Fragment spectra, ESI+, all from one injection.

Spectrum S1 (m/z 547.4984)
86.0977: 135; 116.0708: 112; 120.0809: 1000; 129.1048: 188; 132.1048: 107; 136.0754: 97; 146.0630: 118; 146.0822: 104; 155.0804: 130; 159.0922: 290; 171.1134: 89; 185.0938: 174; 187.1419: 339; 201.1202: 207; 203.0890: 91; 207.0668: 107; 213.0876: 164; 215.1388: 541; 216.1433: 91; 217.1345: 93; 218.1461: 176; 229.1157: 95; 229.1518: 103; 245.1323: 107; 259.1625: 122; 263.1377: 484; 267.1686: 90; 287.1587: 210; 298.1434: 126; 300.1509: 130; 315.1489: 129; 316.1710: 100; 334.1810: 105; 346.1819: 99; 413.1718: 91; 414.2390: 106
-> Small ions: 116.0708 C5H10NO2+. Retention 3.9 min.

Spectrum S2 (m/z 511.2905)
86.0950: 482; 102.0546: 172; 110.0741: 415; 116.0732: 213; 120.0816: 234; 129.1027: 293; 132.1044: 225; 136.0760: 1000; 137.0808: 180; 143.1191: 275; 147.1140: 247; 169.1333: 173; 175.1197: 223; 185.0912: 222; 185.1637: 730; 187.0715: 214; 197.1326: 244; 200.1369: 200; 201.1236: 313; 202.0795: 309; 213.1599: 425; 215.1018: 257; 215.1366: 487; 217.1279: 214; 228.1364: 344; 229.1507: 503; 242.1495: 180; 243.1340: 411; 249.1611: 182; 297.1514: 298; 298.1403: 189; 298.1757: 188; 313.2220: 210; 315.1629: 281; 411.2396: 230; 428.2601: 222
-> Small ions: 136.0760 C8H10NO+, 129.1027 C6H13N2O+, 102.0546 C4H8NO2+. Commonly read as 136.0760 (tyrosine immonium), though other structures fit. Retention 3.4 min.

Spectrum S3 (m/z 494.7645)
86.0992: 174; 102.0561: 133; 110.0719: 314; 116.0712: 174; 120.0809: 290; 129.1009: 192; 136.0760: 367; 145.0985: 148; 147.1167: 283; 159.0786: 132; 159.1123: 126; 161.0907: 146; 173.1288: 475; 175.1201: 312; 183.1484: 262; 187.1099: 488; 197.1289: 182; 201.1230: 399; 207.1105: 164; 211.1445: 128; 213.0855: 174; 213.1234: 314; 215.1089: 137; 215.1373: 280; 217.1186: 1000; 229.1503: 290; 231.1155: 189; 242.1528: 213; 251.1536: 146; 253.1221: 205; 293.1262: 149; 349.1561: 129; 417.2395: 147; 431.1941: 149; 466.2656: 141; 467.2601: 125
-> Small ions: 161.0907 C6H13N2O3+, 147.1167 C11H15+, 136.0760 C8H10NO+, 116.0712 C5H10NO2+. Commonly read as 136.0760 (tyrosine immonium), though other structures fit. Retention 3.3 min.

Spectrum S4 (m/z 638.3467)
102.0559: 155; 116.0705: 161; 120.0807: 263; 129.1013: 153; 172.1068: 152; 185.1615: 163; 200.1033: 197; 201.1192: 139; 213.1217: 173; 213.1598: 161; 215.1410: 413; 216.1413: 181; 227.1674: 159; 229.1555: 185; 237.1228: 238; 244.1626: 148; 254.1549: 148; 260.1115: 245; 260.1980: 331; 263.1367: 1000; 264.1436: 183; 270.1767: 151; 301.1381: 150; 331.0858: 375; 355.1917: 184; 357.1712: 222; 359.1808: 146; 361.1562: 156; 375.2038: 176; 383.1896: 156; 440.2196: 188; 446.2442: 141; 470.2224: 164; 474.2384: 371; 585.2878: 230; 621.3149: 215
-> Small ions: 116.0705 C5H10NO2+, 102.0559 C4H8NO2+. Retention 3.9 min.

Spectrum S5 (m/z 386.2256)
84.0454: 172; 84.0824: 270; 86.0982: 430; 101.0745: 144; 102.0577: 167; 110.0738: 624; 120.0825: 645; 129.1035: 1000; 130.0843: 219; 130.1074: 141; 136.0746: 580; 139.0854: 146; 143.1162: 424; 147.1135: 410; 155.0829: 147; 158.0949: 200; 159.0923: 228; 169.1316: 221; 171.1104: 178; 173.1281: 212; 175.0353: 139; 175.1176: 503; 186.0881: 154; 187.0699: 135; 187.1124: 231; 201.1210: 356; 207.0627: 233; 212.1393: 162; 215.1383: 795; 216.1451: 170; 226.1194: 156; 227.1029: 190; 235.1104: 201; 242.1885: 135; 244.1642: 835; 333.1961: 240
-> Small ions: 84.0454 C4H6NO+. Commonly read as 84.0454 (glutamate or glutamine fragment), though other structures fit. Retention 3.3 min.

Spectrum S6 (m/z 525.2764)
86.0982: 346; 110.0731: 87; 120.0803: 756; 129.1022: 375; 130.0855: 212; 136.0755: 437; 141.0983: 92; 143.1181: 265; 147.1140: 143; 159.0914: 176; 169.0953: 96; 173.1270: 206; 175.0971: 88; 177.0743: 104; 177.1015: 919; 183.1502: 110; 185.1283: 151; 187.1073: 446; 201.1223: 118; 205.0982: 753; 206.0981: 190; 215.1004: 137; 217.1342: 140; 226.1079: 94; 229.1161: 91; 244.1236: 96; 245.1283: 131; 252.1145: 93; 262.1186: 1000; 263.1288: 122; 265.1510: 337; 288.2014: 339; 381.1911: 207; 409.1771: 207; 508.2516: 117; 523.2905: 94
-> Mass differences fit NH3 to 508.2516. Retention 4.1 min.

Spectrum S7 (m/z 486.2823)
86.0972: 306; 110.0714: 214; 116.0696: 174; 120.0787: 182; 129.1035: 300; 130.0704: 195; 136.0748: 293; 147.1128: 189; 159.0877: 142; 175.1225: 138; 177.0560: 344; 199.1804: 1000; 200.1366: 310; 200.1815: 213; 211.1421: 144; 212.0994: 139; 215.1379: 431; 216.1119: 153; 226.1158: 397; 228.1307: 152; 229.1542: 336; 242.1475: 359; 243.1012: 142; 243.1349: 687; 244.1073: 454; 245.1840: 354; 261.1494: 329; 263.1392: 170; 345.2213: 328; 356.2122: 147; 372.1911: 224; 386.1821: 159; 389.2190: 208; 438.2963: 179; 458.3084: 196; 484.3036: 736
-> Small ions: 116.0696 C5H10NO2+, 86.0972 C5H12N+. Commonly read as 86.0972 (leucine or isoleucine immonium), though other structures fit. Retention 4.0 min.

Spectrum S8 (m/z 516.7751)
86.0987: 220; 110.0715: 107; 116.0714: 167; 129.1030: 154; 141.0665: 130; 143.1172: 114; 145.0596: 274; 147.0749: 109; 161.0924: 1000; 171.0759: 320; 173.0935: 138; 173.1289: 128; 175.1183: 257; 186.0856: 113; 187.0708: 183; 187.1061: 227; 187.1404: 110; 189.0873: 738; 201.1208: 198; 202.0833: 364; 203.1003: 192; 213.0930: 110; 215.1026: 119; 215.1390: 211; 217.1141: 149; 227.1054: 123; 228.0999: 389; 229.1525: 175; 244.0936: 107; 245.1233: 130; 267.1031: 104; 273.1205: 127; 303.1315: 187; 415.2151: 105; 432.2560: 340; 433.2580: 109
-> Small ions: 147.0749 C5H11N2O3+, 145.0596 C5H9N2O3+, 129.1030 C6H13N2O+, 116.0714 C5H10NO2+. Retention 3.2 min.

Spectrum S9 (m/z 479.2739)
84.0831: 25; 86.0968: 36; 116.0709: 273 "C5H10NO2+"; 117.0738: 22; 120.0814: 317; 121.0835: 35; 129.1017: 46 "C6H13N2O+"; 136.0758: 120 "C8H10NO+"; 143.0808: 35; 143.1171: 23; 147.1115: 26; 183.1496: 22; 185.1641: 76 "C10H21N2O+"; 187.1435: 1000 "C9H19N2O2+"; 188.1478: 98; 199.1039: 20; 201.1247: 21; 204.1330: 33; 215.1381: 674 "C10H19N2O3+"; 216.1406: 87; 217.0832: 27; 249.1578: 35; 261.1611: 21; 263.1378: 661 "C14H19N2O3+"; 264.1406: 130; 317.1854: 24; 317.2192: 25; 362.2068: 46; 363.2099: 33; 460.2431: 60
-> Best ion formula, uncertain: C25H39N2O7+. Estimated probability 0.64. Retention 3.7 min.

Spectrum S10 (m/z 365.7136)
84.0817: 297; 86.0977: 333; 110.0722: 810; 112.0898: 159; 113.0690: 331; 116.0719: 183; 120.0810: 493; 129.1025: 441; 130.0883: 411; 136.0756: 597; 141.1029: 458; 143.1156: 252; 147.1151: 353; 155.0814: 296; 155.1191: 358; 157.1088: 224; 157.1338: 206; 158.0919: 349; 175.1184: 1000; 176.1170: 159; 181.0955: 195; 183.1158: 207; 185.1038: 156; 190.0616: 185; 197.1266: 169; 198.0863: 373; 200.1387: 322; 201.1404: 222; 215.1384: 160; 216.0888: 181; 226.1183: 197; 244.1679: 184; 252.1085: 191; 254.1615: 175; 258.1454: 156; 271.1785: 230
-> Small ions: 157.1338 C8H17N2O+, 141.1029 C7H13N2O+, 84.0817 C5H10N+. Commonly read as 84.0817 (lysine or pipecolate immonium), though other structures fit. Retention 3.1 min.

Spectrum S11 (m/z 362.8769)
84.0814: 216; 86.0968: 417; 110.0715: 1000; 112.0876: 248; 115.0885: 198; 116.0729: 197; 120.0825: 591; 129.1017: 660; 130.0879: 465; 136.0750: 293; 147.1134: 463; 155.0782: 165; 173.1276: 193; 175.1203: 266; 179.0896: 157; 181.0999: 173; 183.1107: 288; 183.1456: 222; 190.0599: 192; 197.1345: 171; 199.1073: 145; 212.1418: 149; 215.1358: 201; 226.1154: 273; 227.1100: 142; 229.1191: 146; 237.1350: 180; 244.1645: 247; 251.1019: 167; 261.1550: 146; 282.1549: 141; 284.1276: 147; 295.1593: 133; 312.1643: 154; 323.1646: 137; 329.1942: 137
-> Small ions: 86.0968 C5H12N+, 84.0814 C5H10N+. Commonly read as 86.0968 (leucine or isoleucine immonium), 84.0814 (lysine or pipecolate immonium), though other structures fit. Retention 3.1 min.

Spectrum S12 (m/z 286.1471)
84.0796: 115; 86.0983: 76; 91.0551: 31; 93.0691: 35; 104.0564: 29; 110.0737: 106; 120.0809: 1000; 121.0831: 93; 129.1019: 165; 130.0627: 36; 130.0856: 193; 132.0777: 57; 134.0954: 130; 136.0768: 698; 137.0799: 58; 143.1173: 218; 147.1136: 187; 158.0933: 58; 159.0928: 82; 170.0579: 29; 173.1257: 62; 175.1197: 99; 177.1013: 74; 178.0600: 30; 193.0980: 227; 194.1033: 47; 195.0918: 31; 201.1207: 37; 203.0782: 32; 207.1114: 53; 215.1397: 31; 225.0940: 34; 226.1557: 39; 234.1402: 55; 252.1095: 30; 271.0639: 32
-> Small ions: 84.0796 C5H10N+. Retention 3.0 min.

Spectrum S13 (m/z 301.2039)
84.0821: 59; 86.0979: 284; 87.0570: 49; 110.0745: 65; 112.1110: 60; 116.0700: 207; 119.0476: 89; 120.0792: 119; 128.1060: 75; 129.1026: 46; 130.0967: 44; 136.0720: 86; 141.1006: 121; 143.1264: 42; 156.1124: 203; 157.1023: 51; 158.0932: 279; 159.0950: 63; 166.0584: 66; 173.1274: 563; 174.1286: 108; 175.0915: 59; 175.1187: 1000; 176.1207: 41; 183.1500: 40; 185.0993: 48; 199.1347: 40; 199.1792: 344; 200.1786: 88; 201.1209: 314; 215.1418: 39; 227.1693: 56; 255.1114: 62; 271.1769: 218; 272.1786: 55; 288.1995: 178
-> Small ions: 112.1110 C7H14N+. Retention 3.6 min.

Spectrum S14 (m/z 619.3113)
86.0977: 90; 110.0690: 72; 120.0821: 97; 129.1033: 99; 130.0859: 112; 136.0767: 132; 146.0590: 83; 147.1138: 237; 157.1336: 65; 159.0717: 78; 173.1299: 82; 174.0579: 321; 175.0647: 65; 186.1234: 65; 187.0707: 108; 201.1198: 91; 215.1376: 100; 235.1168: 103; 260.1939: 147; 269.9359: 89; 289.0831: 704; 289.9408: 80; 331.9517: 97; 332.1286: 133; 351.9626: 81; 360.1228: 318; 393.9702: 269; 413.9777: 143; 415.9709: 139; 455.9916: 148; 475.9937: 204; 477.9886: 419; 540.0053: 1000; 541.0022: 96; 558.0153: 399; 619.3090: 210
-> Likely formula C26H46N6O9S ([M+H]+, ion C26H47N6O9S+). Some main peaks are unassigned, so the spectrum may be mixed. Retention 3.4 min.

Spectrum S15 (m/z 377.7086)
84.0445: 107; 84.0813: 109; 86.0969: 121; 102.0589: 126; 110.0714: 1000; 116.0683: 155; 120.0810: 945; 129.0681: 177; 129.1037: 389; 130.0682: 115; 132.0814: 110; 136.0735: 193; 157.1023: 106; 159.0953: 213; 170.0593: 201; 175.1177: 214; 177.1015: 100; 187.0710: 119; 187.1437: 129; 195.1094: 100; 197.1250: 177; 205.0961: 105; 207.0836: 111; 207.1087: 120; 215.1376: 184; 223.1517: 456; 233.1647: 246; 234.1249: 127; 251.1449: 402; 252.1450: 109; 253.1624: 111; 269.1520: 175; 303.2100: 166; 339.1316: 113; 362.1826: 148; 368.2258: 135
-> Small ions: 132.0814 C9H10N+, 86.0969 C5H12N+, 84.0813 C5H10N+, 84.0445 C4H6NO+. Retention 3.6 min.

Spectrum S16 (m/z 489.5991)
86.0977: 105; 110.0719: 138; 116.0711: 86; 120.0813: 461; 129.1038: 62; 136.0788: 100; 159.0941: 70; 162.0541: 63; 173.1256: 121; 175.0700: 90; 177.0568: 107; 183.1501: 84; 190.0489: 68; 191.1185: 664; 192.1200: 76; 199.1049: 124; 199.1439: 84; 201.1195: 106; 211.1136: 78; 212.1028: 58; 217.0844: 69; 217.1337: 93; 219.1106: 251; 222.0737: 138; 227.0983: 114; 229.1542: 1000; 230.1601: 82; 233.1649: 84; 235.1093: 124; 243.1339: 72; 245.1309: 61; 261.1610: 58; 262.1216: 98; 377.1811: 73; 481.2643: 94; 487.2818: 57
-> Small ions: 116.0711 C5H10NO2+. Retention 3.8 min.

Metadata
Source: Mus musculus
MS platform: maXis
Run details: extract: methanol-water (7:3); material: caecum; treatment: gavage of Taurocholic acid; method: C18 reverse phase, ESI positive, maXis Impact HD; health: healthy; background: antibiotic treated (ampicillin, vancomycin, neomycin, metronidazole)
Data set: Antibiotic Mice All Tissue
Accession: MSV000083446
